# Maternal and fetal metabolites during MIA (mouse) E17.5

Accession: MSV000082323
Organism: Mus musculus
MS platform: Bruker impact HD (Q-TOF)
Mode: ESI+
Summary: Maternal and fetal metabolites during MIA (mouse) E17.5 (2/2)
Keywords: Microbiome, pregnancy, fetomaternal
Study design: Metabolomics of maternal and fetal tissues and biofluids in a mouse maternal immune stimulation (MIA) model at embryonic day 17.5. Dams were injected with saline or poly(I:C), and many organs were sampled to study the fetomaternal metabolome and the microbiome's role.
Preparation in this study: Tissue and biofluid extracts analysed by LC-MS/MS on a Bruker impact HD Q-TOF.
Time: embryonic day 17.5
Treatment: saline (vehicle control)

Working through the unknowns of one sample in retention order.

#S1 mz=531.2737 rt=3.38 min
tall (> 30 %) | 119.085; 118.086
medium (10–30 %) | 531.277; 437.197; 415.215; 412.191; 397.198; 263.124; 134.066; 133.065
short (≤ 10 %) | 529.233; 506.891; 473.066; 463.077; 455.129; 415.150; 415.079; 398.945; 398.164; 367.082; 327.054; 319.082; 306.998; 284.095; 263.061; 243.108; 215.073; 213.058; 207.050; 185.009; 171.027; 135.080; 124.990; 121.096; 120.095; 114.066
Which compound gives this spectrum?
Low-mass fragments fit 121.096 C4H13N2O2+, 118.086 C5H12NO2+.

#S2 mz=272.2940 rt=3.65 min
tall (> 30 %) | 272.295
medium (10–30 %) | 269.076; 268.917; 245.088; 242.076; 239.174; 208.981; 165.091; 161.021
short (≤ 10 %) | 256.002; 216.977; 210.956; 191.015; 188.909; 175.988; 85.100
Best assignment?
Tentative composition C17H38NO+. Possibly formed in the source.

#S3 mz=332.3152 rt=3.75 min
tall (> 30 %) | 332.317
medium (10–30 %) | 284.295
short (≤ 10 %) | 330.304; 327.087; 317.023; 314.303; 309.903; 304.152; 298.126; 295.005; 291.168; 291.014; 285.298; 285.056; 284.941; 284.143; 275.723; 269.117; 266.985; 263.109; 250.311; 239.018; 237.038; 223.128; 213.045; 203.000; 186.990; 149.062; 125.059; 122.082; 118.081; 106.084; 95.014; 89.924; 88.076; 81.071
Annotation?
Tentative composition C19H42NO3+. (p = 0.54).
Annotated peaks: 332.317 = precursor | 314.303 = C19H40NO2+ | 284.295 = C18H38NO+ | 122.082 = C4H12NO3+ | 88.076 = C4H10NO+

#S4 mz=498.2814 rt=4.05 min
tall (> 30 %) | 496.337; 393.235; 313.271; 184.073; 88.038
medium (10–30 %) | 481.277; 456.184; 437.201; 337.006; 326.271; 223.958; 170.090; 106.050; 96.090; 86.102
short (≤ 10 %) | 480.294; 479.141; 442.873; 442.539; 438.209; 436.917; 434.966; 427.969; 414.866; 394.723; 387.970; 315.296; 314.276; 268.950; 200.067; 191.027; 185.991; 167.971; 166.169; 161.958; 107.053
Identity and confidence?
Tentatively the lipid LPS 16:0 (C22H44NO9P, [M+H]+). (p = 0.56).
Annotated peaks: 326.271 = C19H36NO3+ | 313.271 = C19H37O3+ | 200.067 = C5H15NO5P+ | 184.073 = C5H15NO4P+ | 161.958 = C3HNO5P+ | 106.050 = C3H8NO3+ | 88.038 = C3H6NO2+

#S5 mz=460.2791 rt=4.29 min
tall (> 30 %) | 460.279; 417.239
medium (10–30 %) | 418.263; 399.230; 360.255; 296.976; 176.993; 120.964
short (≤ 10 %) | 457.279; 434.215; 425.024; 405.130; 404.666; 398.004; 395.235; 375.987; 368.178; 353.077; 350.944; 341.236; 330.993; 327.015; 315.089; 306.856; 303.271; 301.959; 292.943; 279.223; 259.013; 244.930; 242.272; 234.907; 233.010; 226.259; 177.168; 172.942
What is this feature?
Tentative composition C21H44NNaO6P+. (p = 0.72).
Annotated peaks: 460.279 = precursor | 417.239 = C19H39NaO6P+ | 399.230 = C19H37NaO5P+

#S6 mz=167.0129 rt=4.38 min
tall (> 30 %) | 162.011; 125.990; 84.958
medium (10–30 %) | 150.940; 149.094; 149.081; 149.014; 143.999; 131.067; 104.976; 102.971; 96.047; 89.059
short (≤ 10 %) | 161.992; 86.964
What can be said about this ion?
Likely manganese adduct ion: MnC6H10NO+. (p = 0.63)

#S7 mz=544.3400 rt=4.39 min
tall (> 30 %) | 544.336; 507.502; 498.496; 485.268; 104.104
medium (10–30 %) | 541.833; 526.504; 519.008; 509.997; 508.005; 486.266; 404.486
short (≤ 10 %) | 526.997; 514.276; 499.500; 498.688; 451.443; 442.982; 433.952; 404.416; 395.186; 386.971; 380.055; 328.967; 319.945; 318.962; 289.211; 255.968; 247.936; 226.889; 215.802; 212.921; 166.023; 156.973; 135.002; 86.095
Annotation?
Tentative composition C26H52NNaO7P+. Another ion of the same compound would help confirm this. Some main peaks are unassigned, so the spectrum may be mixed.

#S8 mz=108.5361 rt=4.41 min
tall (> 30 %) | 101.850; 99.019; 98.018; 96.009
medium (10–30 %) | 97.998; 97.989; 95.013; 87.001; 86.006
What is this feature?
No annotation.

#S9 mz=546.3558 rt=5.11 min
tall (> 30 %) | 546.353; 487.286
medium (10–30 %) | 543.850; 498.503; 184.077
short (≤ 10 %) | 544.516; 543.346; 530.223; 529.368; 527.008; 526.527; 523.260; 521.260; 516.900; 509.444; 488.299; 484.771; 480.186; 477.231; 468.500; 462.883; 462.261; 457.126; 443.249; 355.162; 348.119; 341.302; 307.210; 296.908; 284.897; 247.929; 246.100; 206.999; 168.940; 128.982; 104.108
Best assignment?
Ion formula C26H54NNaO7P+; adduct and structure open. This scan alone may not settle the call.

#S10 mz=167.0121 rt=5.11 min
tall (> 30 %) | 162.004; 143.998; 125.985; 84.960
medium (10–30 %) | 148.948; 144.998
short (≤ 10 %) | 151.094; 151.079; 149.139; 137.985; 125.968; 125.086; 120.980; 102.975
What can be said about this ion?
Likely calcium adduct ion: CaC5H7N2O2+. (p = 0.86)

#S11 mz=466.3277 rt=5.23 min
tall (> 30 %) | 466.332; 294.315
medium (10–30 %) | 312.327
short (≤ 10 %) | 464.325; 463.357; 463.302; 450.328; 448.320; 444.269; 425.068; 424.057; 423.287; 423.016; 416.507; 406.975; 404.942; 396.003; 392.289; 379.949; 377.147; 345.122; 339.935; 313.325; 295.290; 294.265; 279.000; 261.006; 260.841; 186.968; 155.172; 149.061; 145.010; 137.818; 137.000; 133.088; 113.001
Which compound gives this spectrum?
Tentatively the lipid LPE O-18:1 (C23H48NO6P, [M+H]+). (p = 0.58).
Annotated peaks: 448.320 = C23H47NO5P+ | 423.287 = C21H44O6P+ | 312.327 = C20H42NO+ | 294.315 = C20H40N+ | 137.000 = C3H6O4P+

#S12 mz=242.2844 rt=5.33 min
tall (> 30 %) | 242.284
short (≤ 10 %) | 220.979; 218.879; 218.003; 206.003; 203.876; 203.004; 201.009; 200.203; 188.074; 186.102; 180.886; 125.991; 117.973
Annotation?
Tentative composition C16H36N+.

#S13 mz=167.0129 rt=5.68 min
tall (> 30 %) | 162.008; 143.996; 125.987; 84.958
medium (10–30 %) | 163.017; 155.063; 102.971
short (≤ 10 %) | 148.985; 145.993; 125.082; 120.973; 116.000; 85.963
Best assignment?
Likely calcium adduct ion: CaC5H7N2O2+. (p = 0.86)

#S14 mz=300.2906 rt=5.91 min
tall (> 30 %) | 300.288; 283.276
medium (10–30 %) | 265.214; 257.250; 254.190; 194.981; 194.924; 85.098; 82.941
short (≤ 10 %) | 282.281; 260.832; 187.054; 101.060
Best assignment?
Tentative composition C18H38NO2+.

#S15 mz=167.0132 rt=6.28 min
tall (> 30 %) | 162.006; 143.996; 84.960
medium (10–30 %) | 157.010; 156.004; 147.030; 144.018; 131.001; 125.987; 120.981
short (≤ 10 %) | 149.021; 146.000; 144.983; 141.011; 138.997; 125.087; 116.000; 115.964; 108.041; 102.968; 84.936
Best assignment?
Likely calcium adduct ion: CaC5H7N2O2+. (p = 0.86)

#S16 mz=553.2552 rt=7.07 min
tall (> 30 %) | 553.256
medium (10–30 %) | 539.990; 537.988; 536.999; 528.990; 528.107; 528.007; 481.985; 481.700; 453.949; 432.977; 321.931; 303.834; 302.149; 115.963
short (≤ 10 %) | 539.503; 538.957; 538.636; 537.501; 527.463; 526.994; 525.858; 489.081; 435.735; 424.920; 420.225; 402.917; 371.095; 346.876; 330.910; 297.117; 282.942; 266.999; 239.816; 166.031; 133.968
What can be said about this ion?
Tentative composition C26H43NaO9P+. Another ion of the same compound would help confirm this. Some main peaks are unassigned, so the spectrum may be mixed.
